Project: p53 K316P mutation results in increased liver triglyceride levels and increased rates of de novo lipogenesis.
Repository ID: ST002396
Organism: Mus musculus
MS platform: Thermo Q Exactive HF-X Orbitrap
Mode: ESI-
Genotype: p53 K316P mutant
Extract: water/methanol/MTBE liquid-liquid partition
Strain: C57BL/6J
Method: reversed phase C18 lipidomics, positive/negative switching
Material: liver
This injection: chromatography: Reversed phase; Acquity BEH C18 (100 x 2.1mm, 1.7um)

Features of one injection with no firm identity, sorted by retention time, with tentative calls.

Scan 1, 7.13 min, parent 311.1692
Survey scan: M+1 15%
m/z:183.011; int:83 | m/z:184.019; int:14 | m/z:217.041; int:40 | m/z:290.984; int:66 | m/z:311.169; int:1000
The ion is C17H27O3S-. A better scan would help confirm this.

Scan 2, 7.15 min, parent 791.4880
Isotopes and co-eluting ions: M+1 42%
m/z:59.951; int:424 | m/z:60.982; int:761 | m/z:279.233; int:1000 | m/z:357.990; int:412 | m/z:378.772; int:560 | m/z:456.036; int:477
Ion formula probably C44H72O10P-.

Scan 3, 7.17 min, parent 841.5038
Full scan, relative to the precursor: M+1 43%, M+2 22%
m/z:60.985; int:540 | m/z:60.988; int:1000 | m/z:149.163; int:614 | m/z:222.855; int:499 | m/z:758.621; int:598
The ion is C48H74O10P-. A better scan would help confirm this. Much of the strong signal is not assigned to this ion.

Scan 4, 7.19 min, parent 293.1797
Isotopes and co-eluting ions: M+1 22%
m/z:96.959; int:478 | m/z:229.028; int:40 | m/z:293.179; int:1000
Ion C14H29O4S-, likely [M-H]- of C14H30O4S; structure open.

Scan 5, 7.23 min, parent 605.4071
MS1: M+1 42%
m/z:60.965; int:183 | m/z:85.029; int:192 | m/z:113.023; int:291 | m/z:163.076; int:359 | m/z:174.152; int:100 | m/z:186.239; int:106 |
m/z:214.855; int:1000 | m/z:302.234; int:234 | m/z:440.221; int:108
The ion is C35H57O8-. A better scan would help confirm this. Much of the strong signal is not assigned to this ion.

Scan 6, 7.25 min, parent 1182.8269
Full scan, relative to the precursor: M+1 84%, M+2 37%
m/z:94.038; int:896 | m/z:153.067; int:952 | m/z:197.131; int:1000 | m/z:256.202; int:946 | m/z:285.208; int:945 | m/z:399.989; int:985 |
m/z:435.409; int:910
Ion formula probably C62H108N11O11-. This ion alone may not settle the call. Confidence 0.71.
Peak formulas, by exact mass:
m/z 435.409 C26H51N4O-
m/z 197.131 C10H17N2O2-
m/z 153.067 C7H9N2O2-

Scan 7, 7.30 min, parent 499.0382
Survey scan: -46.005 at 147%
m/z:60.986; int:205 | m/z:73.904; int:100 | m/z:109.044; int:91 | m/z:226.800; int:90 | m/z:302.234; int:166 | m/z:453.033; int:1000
Candidate ion formulas, none certain: C23H16ClN2O7S- (63% of fragment height). Mass differences fit CH2O2 to 453.033.

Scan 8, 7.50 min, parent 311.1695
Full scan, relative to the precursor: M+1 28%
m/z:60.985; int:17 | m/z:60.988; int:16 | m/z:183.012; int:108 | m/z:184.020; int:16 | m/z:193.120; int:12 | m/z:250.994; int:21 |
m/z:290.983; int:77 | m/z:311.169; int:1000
Ion C17H27O3S-, likely [M-H]- of C17H28O3S; structure open.

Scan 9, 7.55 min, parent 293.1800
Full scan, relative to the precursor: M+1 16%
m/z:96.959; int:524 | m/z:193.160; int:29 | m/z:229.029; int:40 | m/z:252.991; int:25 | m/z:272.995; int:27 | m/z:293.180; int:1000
Ion C14H29O4S-, likely [M-H]- of C14H30O4S; structure open.

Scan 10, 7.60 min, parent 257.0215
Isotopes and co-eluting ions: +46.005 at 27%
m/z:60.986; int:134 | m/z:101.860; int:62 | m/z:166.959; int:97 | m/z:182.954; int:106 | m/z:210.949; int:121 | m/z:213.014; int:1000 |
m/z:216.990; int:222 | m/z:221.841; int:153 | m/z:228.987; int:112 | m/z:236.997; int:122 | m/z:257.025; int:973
Reads as nickel adduct ion (NiC6H16N2O3Cl-). A better scan would help confirm this. Confidence 0.71.

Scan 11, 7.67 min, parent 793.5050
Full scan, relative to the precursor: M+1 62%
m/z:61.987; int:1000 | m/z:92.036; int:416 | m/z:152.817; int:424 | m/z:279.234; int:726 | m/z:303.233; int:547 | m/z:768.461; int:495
Ion formula probably C44H74O10P-. Much of the strong signal is not assigned to this ion.

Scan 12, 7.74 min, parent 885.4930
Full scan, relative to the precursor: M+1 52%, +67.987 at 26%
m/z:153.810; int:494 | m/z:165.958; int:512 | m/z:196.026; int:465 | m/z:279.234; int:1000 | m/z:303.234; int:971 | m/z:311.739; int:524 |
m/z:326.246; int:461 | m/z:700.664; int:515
Ion formula probably C47H75NaO12P-. This ion alone may not settle the call.

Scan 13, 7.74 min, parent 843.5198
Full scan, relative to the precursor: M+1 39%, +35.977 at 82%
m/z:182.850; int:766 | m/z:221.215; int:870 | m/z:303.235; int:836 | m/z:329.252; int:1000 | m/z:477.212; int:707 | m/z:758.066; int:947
Ion formula probably C48H76O10P-. A better scan would help confirm this. Much of the strong signal is not assigned to this ion.

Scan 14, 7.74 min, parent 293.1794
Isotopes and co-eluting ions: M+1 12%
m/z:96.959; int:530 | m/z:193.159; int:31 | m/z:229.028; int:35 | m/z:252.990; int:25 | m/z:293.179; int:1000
Ion C14H29O4S-, likely [M-H]- of C14H30O4S; structure open.

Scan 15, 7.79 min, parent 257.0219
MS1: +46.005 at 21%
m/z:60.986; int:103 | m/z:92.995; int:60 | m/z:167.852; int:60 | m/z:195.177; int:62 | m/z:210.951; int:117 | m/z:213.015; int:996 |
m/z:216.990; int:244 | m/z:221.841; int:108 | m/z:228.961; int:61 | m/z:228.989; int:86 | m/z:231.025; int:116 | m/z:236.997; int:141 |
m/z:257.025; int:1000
Reads as nickel adduct ion (NiC6H16N2O3Cl-). A better scan would help confirm this. Confidence 0.71.

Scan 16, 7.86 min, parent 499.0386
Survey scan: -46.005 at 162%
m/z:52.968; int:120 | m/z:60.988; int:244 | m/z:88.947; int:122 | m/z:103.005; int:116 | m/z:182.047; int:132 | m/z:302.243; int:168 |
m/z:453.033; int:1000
Mass differences fit CH2O2 to 453.033. Fragments with one fitting formula: 103.005 C3H3O4-.

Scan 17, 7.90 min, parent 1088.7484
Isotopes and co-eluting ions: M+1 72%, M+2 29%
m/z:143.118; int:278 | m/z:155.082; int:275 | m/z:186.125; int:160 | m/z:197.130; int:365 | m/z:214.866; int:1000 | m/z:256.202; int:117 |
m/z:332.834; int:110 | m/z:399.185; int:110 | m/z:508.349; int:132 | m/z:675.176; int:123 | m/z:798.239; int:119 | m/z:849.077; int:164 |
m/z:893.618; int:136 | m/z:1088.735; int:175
Ion formula probably C55H98N11O11-. A better scan would help confirm this. Confidence 0.70.
Candidates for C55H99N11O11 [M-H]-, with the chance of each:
CCC1NC(=O)CN(C)C(=O)C(C(C)C)N(C)C(=O)C(CC(C)C)N(C)C(=O)C(CC(C)C)N(C)C(=O)C(C)NC(=O)C(C)NC(=O)C(CC(C)C)N(C)C(=O)C(C(C)C)NC(=O)C(CC(C)C)N(C)C(=O)CN(C)C1=O: 10%
none of these: 90%
Peak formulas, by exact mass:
m/z 197.130 C10H17N2O2-
m/z 186.125 C8H16N3O2-
m/z 155.082 C5H9N5O-•

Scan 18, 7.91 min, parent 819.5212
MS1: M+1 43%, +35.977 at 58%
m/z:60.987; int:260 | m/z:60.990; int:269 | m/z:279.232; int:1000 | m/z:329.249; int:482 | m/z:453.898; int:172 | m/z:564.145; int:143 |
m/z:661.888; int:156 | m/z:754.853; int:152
Ion formula probably C46H76O10P-. A better scan would help confirm this.

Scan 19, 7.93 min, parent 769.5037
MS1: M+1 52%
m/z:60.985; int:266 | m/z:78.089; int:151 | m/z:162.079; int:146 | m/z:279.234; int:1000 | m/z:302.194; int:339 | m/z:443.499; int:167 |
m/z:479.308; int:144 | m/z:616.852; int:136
Ion C42H74O10P-, likely [M-H]- of C42H75O10P; structure open. Confidence 0.81.
Peak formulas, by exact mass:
m/z 279.234 C18H31O2-

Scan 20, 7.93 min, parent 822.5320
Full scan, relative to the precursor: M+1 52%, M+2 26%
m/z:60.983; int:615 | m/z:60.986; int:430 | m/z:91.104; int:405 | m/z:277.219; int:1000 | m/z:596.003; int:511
Ion formula probably C45H77NO10P-. A better scan would help confirm this. Much of the strong signal is not assigned to this ion.

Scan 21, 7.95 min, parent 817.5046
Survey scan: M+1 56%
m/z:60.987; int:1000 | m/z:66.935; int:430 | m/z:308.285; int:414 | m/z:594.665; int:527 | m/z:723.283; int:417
Ion formula probably C46H74O10P-. A better scan would help confirm this. Much of the strong signal is not assigned to this ion.

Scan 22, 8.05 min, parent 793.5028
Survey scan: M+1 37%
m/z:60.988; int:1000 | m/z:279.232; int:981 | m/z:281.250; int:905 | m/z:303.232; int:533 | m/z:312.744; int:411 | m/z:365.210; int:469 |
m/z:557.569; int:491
Ion formula probably C44H74O10P-.

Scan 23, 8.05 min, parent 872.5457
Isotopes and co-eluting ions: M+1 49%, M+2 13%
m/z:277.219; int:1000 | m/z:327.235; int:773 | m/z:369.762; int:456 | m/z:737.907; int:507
Probably PC 40:9, C48H78NO8P, as [M+HCOO]-. Confidence 0.82.
Peak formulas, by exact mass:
m/z 327.235 C22H31O2-
m/z 277.219 C18H29O2-

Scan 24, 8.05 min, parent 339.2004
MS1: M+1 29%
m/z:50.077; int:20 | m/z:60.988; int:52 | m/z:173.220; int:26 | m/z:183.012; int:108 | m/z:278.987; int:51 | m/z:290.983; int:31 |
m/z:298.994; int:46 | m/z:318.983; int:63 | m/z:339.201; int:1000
Ion C19H31O3S-, likely [M-H]- of C19H32O3S; structure open.

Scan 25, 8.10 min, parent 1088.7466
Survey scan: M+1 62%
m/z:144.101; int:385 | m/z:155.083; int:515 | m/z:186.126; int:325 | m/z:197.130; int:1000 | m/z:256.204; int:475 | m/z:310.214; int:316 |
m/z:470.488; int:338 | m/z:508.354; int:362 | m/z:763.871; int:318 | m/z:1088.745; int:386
Ion C55H98N11O11-, likely [M-H]- of C55H99N11O11; structure open. Confidence 0.72.
Candidates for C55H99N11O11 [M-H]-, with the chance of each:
CCC1NC(=O)CN(C)C(=O)C(C(C)C)N(C)C(=O)C(CC(C)C)N(C)C(=O)C(CC(C)C)N(C)C(=O)C(C)NC(=O)C(C)NC(=O)C(CC(C)C)N(C)C(=O)C(C(C)C)NC(=O)C(CC(C)C)N(C)C(=O)CN(C)C1=O: 16%
none of these: 84%
Peak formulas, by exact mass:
m/z 1088.745 C55H98N11O11- (precursor)
m/z 470.488 C34H62-•
m/z 310.214 C16H28N3O3-
m/z 256.204 C13H26N3O2-
m/z 197.130 C10H17N2O2-
m/z 186.126 C8H16N3O2-
m/z 155.083 C7H11N2O2-

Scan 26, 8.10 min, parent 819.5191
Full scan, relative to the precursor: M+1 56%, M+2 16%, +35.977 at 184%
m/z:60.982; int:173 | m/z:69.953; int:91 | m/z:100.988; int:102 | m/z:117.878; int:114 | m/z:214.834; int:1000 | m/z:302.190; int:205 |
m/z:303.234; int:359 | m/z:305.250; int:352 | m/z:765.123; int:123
Ion formula probably C46H76O10P-. Much of the strong signal is not assigned to this ion.

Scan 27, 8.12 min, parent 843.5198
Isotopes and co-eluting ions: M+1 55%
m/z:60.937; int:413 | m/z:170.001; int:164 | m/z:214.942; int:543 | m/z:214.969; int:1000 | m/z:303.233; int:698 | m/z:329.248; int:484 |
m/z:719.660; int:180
Ion formula probably C48H76O10P-. Much of the strong signal is not assigned to this ion.

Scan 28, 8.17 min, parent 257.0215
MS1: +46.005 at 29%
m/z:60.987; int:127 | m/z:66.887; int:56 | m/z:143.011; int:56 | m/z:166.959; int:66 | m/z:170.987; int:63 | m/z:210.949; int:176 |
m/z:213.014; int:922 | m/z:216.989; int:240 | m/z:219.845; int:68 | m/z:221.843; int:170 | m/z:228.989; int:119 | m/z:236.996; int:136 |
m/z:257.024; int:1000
Reads as nickel adduct ion (NiC6H16N2O3Cl-). Confidence 0.73.

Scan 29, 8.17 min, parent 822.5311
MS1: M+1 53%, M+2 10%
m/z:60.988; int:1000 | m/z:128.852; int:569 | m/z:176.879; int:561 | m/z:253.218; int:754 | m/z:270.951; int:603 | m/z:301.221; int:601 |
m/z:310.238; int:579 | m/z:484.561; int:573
Ion formula probably C45H77NO10P-. Much of the strong signal is not assigned to this ion.
